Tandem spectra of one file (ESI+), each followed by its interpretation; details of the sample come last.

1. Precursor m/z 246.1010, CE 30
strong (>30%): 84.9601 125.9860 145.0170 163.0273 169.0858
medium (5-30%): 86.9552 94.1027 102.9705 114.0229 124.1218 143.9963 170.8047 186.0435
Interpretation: Probably not a sample metabolite as such: calcium adduct ion, CaC9H20NO4+. Confidence 0.85. The spectrum may be mixed. RT 22.2 min.

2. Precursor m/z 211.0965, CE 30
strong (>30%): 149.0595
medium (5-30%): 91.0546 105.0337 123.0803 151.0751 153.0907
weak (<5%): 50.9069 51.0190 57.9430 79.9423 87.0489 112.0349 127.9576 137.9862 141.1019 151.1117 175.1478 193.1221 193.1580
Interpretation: [M+H]+ of C11H14O4; a weak lead is 2-(2-Hydroxyethoxy)ethyl benzoate, O=C(OCCOCCO)c1ccccc1 or something close to it. Likely class: Benzene and substituted derivatives. Confidence 0.51. The spectrum may be mixed. RT 22.2 min.
Chance of each structure for C11H14O4 [M+H]+: 2-(2-Hydroxyethoxy)ethyl benzoate, O=C(OCCOCCO)c1ccccc1: 46%; something else: 54%

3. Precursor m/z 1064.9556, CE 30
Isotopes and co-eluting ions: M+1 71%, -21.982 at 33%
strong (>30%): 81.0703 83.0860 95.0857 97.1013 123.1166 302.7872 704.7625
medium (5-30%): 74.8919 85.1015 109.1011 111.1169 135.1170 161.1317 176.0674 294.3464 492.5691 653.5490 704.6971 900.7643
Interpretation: Tentative composition C69H126NO6+. Confidence 0.79. RT 22.2 min.

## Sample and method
Mass spectrometer: Thermo Q Exactive HF-X Orbitrap
Sample metadata: method: data-dependent MS2, positive mode; run type: pooled QC; chromatography: Reversed phase; Thermo Accucore C30 (150 x 2.1mm,2.6um); material: Hep3B Cells
Study: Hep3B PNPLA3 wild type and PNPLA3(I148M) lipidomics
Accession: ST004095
